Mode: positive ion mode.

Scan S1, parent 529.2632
strong (>30%): 89.0598 [C4H9O2+] 95.0492 [C6H7O+] 129.0700 [C10H9+] 131.0855 [C10H11+] 143.0858 [C11H11+] 169.1012 [C13H13+] 171.1170 [C13H15+] 211.1483 [C16H19+] 229.1588 [C16H21O+]
medium (5-30%): 91.0542 [C7H7+] 93.0699 [C7H9+] 105.0700 [C8H9+] 117.0699 [C9H9+] 155.0858 [C12H11+]
ID: C26H41O11+; most likely C26H40O11 as [M+H]+. No structure assigned. Confidence 0.79. It comes off at 5.1 min.

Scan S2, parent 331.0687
strong (>30%): 143.0341 [C6H7O4+] 145.0497 [C6H9O4+] 225.0067 [C6H9O7S+]
medium (5-30%): 73.0287 [C3H5O2+] 89.0598 [C4H9O2+] 99.0078 [C4H3O3+] 99.0441 [C5H7O2+] 151.0967 [C6H15O4+]
weak (<5%): 133.0861 206.9960
ID: C10H19O10S+; most likely C10H18O10S as [M+H]+. No structure assigned. Confidence 0.89. It comes off at 5.6 min.
Chance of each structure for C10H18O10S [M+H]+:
  O=C(CC(C(=O)O)S(=O)(=O)O)OCCOCCOCCO (0.31)
  O=C(O)CC(C(=O)OCCOCCOCCO)S(=O)(=O)O (in silico) (0.13)
  not listed (0.56)

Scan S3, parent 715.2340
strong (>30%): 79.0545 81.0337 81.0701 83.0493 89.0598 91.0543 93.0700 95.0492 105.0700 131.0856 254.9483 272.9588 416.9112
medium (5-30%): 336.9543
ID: Low-mass fragments fit 131.0856 C10H11+, 105.0700 C8H9+, 95.0492 C6H7O+, 93.0700 C7H9+, 91.0543 C7H7+, 89.0598 C4H9O2+, 83.0493 C5H7O+, 81.0701 C6H9+, 81.0337 C5H5O+, 79.0545 C6H7+. It comes off at 5.2 min.

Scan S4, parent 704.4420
strong (>30%): 171.1382 [C10H19O2+]
medium (5-30%): 87.0443 [C4H7O2+] 89.0599 [C4H9O2+] 103.0391 [C4H7O3+] 133.0861
weak (<5%): 57.0704 81.0338 [C5H5O+] 172.1415
ID: [M+NH4]+ of C32H62O15; best candidate, uncertain: CCCCCCCC(=O)OCCOCCOCCOCCOCCOCCOCCOCCOCCOCCOCCOCC(=O)O. Likely class: Carboxylic acids and derivatives. Confidence 0.54. It comes off at 5.4 min.
Chance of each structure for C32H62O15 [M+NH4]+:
  CCCCCCCC(=O)OCCOCCOCCOCCOCCOCCOCCOCCOCCOCCOCCOCC(=O)O (0.54)
  CCCCCCCC(=O)OCCOC(=O)COCCOCCOCCOCCOCCOCCOCCOCCOCCOCCO (in silico) (0.03)
  not listed (0.43)

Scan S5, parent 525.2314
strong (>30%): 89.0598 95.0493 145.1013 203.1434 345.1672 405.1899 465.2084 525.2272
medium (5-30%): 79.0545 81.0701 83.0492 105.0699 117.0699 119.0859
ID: Low-mass fragments fit 145.1013 C11H13+, 119.0859 C9H11+, 117.0699 C9H9+, 105.0699 C8H9+, 95.0493 C6H7O+, 89.0598 C4H9O2+, 83.0492 C5H7O+, 81.0701 C6H9+, 79.0545 C6H7+. Tentative formulas, best first: C24H38NaO11+ 0.17. It comes off at 5.2 min.

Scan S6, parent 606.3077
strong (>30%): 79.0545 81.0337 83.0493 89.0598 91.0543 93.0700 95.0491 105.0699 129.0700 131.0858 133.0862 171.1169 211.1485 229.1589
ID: Low-mass fragments fit 171.1169 C13H15+, 131.0858 C10H11+, 129.0700 C10H9+, 105.0699 C8H9+, 95.0491 C6H7O+, 93.0700 C7H9+, 91.0543 C7H7+, 89.0598 C4H9O2+, 83.0493 C5H7O+, 81.0337 C5H5O+, 79.0545 C6H7+. Tentative formulas, best first: C35H44NO8+ 0.08. It comes off at 5.1 min.

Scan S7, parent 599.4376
strong (>30%): 59.0496 [C3H7O+] 117.0911 [C6H13O2+]
medium (5-30%): 57.0340 [C3H5O+] 67.0546 [C5H7+] 79.0544 [C6H7+] 81.0336 [C5H5O+] 81.0702 [C6H9+] 83.0494 [C5H7O+] 87.0442 [C4H7O2+] 89.0598 [C4H9O2+] 95.0859 [C7H11+] 133.0862 180.1021 241.1796 [C14H25O3+]
ID: C30H63O11+; most likely C30H62O11 as [M+H]+. No structure assigned. Likely class: Organooxygen compounds. A better scan would help confirm this. Confidence 0.84. It comes off at 5.2 min.
Chance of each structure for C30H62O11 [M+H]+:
  PPG (10), CC(O)COC(C)COC(C)COC(C)COC(C)COC(C)COC(C)COC(C)COC(C)COC(C)CO (0.30)
  not listed (0.70)

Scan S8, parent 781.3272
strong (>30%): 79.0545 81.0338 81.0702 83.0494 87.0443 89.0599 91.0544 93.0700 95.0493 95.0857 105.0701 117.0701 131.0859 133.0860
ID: Low-mass fragments fit 131.0859 C10H11+, 117.0701 C9H9+, 105.0701 C8H9+, 95.0857 C7H11+, 95.0493 C6H7O+, 93.0700 C7H9+, 91.0544 C7H7+, 89.0599 C4H9O2+, 87.0443 C4H7O2+, 83.0494 C5H7O+, 81.0702 C6H9+, 81.0338 C5H5O+, 79.0545 C6H7+. It comes off at 5.4 min.

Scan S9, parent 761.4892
strong (>30%): 171.1382 [C10H19O2+]
medium (5-30%): 89.0598 [C4H9O2+] 133.0861
weak (<5%): 57.0704 [C4H9+] 87.0443 172.1415
ID: [M+H]+ of C36H72O16; best candidate, uncertain: CCCCCCCC(=O)OCCOCCOCCOCCOCCOCCOCCOCCOCCOCCOCCOCCOCCOCCO. Likely class: Fatty Acyls. Confidence 0.69. It comes off at 5.3 min.
Chance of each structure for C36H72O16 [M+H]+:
  CCCCCCCC(=O)OCCOCCOCCOCCOCCOCCOCCOCCOCCOCCOCCOCCOCCOCCO (0.69)
  CCCCC(CC)C(=O)OCCOCCOCCOCCOCCOCCOCCOCCOCCOCCOCCOCCOCCOCCO (0.06)
  not listed (0.25)

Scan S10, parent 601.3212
strong (>30%): 79.0545 [C6H7+] 87.0443 [C4H7O2+] 89.0598 [C4H9O2+] 91.0544 [C7H7+] 133.0864 171.1381 [C10H19O2+] 185.1539 [C11H21O2+] 186.1572 241.1952 [C18H25+]
medium (5-30%): 81.0702 [C6H9+] 93.0699 [C7H9+] 95.0856 [C7H11+] 131.0857 [C10H11+] 159.1173 [C12H15+]
ID: Ion formula probably C30H49O12+. Confidence 0.87. It comes off at 5.6 min.

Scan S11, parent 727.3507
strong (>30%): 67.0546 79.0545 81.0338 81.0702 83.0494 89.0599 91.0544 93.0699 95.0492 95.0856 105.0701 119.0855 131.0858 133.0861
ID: Low-mass fragments fit 131.0858 C10H11+, 119.0855 C9H11+, 105.0701 C8H9+, 95.0856 C7H11+, 95.0492 C6H7O+, 93.0699 C7H9+, 91.0544 C7H7+, 89.0599 C4H9O2+, 83.0494 C5H7O+, 81.0702 C6H9+, 81.0338 C5H5O+, 79.0545 C6H7+, 67.0546 C5H7+. Tentative formulas, best first: C34H56NaO15+ 0.13; C36H55O15+ 0.12; C31H55N2O17+ 0.08. It comes off at 5.6 min.

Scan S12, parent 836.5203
strong (>30%): 79.0545 [C6H7+] 81.0338 [C5H5O+] 83.0494 [C5H7O+] 89.0599 [C4H9O2+] 91.0544 [C7H7+] 93.0700 [C7H9+] 95.0493 [C6H7O+] 105.0701 [C8H9+] 131.0856 [C10H11+] 171.1382 [C10H19O2+] 279.1746 [C20H23O+] 339.1959 [C22H27O3+]
medium (5-30%): 81.0701 [C6H9+] 117.0700 [C9H9+]
ID: C38H78NO18+; most likely C38H74O18 as [M+NH4]+. No structure assigned. Likely class: Carboxylic acids and derivatives. Confidence 0.85. It comes off at 5.4 min.
Chance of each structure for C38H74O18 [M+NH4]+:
  CCCCCCCC(=O)OCCOCCOCCOCCOCCOCCOCCOCCOCCOCCOCCOCCOCCOCCOCC(=O)O (in silico) (0.09)
  CC(C)(C)OC(=O)COCCOCCOCCOCCOCCOCCOCCOCCOCCOCCOCCOCCOCCOCC(=O)OC(C)(C)C (0.04)
  CCCCC(CC)C(=O)OCCOCCOCCOCCOCCOCCOCCOCCOCCOCCOCCOCCOCCOCCOCC(=O)O (in silico) (0.03)
  not listed (0.84)

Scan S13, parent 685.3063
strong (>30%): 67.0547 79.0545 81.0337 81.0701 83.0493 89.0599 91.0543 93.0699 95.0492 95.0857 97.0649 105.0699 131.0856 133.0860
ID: Tentative formulas, best first: C33H49O15+ 0.85. If right, neutral C33H48O15, [M+H]+. If C33H49O15+: assigned ions: 131.0856 C10H11+, 105.0699 C8H9+, 97.0649 C6H9O+, 95.0857 C7H11+, 95.0492 C6H7O+, 93.0699 C7H9+, 91.0543 C7H7+, 89.0599 C4H9O2+, 83.0493 C5H7O+, 81.0701 C6H9+, 81.0337 C5H5O+, 79.0545 C6H7+, 67.0547 C5H7+. It comes off at 5.2 min.

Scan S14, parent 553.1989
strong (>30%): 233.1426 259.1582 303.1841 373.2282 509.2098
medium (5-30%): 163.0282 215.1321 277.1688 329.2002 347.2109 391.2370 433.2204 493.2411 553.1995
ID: Neutral losses: CO2 to 509.2098. It comes off at 5.6 min.

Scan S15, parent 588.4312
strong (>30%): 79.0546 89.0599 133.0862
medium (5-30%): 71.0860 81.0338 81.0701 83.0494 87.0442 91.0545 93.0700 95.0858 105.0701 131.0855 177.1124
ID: Low-mass fragments fit 131.0855 C10H11+, 105.0701 C8H9+, 95.0858 C7H11+, 93.0700 C7H9+, 91.0545 C7H7+, 89.0599 C4H9O2+, 87.0442 C4H7O2+, 83.0494 C5H7O+, 81.0701 C6H9+, 81.0338 C5H5O+, 79.0546 C6H7+, 71.0860 C5H11+. It comes off at 5.6 min.

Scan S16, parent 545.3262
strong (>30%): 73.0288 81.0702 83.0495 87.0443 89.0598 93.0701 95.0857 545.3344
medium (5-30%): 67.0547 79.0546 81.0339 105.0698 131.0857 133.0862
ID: Low-mass fragments fit 131.0857 C10H11+, 105.0698 C8H9+, 95.0857 C7H11+, 93.0701 C7H9+, 89.0598 C4H9O2+, 87.0443 C4H7O2+, 83.0495 C5H7O+, 81.0702 C6H9+, 81.0339 C5H5O+, 79.0546 C6H7+, 73.0288 C3H5O2+, 67.0547 C5H7+. It comes off at 5.6 min.

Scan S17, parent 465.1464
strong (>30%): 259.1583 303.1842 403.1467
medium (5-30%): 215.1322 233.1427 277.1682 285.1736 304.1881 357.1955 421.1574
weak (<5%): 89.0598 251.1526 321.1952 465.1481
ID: Neutral losses: CO2 to 421.1574. Tentative formulas, best first: C17H29N4O7S2+ 0.09. It comes off at 5.5 min.

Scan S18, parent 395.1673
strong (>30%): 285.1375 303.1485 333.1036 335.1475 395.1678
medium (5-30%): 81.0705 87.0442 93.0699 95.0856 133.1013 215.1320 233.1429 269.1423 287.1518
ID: Ion formula probably C18H28NaO8+. It comes off at 5.1 min.

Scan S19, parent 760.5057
strong (>30%): 79.0544 [C6H7+] 81.0337 [C5H5O+] 81.0701 [C6H9+] 83.0493 [C5H7O+] 89.0598 [C4H9O2+] 91.0543 [C7H7+] 95.0492 [C6H7O+] 131.0856 [C10H11+] 241.1799 [C14H25O3+]
medium (5-30%): 93.0700 [C7H9+] 95.0856 [C7H11+] 105.0700 [C8H9+] 117.0700 [C9H9+] 133.0861
ID: Ion formula probably C36H74NO15+. Another ion of the same compound would help confirm this. Confidence 0.53. It comes off at 5.2 min.

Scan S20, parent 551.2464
strong (>30%): 89.0598 [C4H9O2+] 145.1014 [C11H13+] 171.1382 [C10H19O2+] 173.1328 [C13H17+] 217.1050 [C8H18NaO5+] 299.1100 [C12H20NaO7+]
medium (5-30%): 131.0857 [C10H11+] 133.0862 371.2415 [C18H36NaO6+] 397.0780 431.2046 [C22H32NaO7+] 453.2467 [C22H38NaO8+] 491.2256 [C24H36NaO9+] 551.2475 [C26H40NaO11+ (precursor)]
ID: C26H40NaO11+; most likely C26H40O11 as [M+Na]+. No structure assigned. Confidence 0.79. It comes off at 5.4 min.

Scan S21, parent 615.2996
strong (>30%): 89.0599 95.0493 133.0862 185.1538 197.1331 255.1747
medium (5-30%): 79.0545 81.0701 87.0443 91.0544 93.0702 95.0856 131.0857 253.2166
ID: Tentative formulas, best first: C30H47O13+ 0.65. If C30H47O13+: assigned ions: 255.1747 C18H23O+, 253.2166 C16H29O2+, 197.1331 C15H17+, 185.1538 C11H21O2+, 131.0857 C10H11+, 95.0856 C7H11+, 95.0493 C6H7O+, 93.0702 C7H9+, 91.0544 C7H7+, 89.0599 C4H9O2+, 87.0443 C4H7O2+, 81.0701 C6H9+, 79.0545 C6H7+. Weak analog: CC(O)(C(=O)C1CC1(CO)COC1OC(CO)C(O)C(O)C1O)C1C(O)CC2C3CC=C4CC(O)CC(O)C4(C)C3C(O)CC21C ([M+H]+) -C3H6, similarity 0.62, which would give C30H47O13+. It comes off at 5.6 min.

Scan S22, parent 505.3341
strong (>30%): 505.3357 [C24H50NaO9+ (precursor)]
medium (5-30%): 67.0546 [C5H7+] 81.0701 [C6H9+] 87.0443 [C4H7O2+] 89.0598 [C4H9O2+] 93.0700 [C7H9+] 95.0856 [C7H11+] 109.1014 [C8H13+] 121.1013 [C9H13+] 133.0861 135.1172 [C10H15+] 249.1855 [C16H25O2+] 303.1846 421.1556
ID: [M+Na]+ of C24H50O9; best candidate, uncertain: CCCCCCCCOCCOCCOCCOCCOCCOCCOCCOCCO. Likely class: Organooxygen compounds. Another ion of the same compound would help confirm this. Confidence 0.59. It comes off at 5.5 min.

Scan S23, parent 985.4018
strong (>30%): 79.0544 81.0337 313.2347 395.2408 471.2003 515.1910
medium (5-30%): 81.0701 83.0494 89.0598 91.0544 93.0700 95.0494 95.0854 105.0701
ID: Low-mass fragments fit 105.0701 C8H9+, 95.0854 C7H11+, 95.0494 C6H7O+, 93.0700 C7H9+, 91.0544 C7H7+, 89.0598 C4H9O2+, 83.0494 C5H7O+, 81.0701 C6H9+, 81.0337 C5H5O+, 79.0544 C6H7+. It comes off at 5.6 min.

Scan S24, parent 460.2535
strong (>30%): 89.0598 [C4H9O2+] 117.0698 [C9H9+] 119.0856 [C9H11+] 133.0860 145.1012 [C11H13+] 159.1170 [C12H15+] 203.1432 [C14H19O+]
medium (5-30%): 81.0701 [C6H9+] 91.0543 [C7H7+] 93.0700 [C7H9+] 95.0492 [C6H7O+] 105.0700 [C8H9+] 131.0858 [C10H11+] 285.1365
ID: C22H38NO9+; most likely C22H34O9 as [M+NH4]+. No structure assigned. Confidence 0.90. It comes off at 5.1 min.

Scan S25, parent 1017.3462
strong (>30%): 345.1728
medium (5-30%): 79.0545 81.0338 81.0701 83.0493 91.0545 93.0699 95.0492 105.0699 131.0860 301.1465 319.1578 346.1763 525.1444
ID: Low-mass fragments fit 131.0860 C10H11+, 105.0699 C8H9+, 95.0492 C6H7O+, 93.0699 C7H9+, 91.0545 C7H7+, 83.0493 C5H7O+, 81.0701 C6H9+, 81.0338 C5H5O+, 79.0545 C6H7+. It comes off at 5.6 min.

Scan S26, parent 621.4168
strong (>30%): 79.0544 [C6H7+] 81.0336 [C5H5O+] 89.0598 [C4H9O2+] 621.4207 [C30H62NaO11+ (precursor)]
medium (5-30%): 73.0286 [C3H5O2+] 81.0700 [C6H9+] 83.0493 [C5H7O+] 91.0543 [C7H7+] 93.0700 [C7H9+] 95.0492 [C6H7O+] 105.0701 [C8H9+] 131.0857 [C10H11+] 133.0861 149.0239 [C8H5O3+]
ID: C30H62NaO11+; most likely C30H62O11 as [M+Na]+. No structure assigned. Likely class: Organooxygen compounds. Another ion of the same compound would help confirm this. Confidence 0.79. It comes off at 5.2 min.

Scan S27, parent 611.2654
strong (>30%): 89.0598 [C4H9O2+] 241.1799 [C14H25O3+]
medium (5-30%): 79.0544 [C6H7+] 81.0336 [C5H5O+] 81.0701 [C6H9+] 83.0494 [C5H7O+] 91.0543 [C7H7+] 93.0700 [C7H9+] 95.0856 [C7H11+] 105.0700 [C8H9+] 131.0858 [C10H11+] 133.0861 171.1169 [C13H15+] 611.2654 [C28H44NaO13+ (precursor)]
ID: Ion formula probably C28H44NaO13+. Confidence 0.65. It comes off at 5.1 min.

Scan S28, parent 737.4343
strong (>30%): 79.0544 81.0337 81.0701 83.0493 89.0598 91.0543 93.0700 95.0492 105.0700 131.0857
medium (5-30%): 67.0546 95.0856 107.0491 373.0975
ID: Low-mass fragments fit 131.0857 C10H11+, 107.0491 C7H7O+, 105.0700 C8H9+, 95.0856 C7H11+, 95.0492 C6H7O+, 93.0700 C7H9+, 91.0543 C7H7+, 89.0598 C4H9O2+, 83.0493 C5H7O+, 81.0701 C6H9+, 81.0337 C5H5O+, 79.0544 C6H7+, 67.0546 C5H7+. It comes off at 5.1 min.

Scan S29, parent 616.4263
strong (>30%): 185.1539 [C11H21O2+]
medium (5-30%): 89.0599 [C4H9O2+] 133.0861 186.1572
ID: [M+NH4]+ of C29H58O12; best candidate, uncertain: CCCCCCCCC(=O)OCCOCCOCCOCCOCCOCCOCCOCCOCCOCCO. Likely class: Fatty Acyls. Confidence 0.64. It comes off at 5.6 min.
Chance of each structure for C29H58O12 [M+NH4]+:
  CCCCCCCCC(=O)OCCOCCOCCOCCOCCOCCOCCOCCOCCOCCO (0.64)
  not listed (0.36)

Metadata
Source: Homo sapiens
MS platform: Q Exactive
Run details: extract: 50% methanol; material: feces; swab type: S1; method: C18 RP-UHPLC Q Exactive positive
Project: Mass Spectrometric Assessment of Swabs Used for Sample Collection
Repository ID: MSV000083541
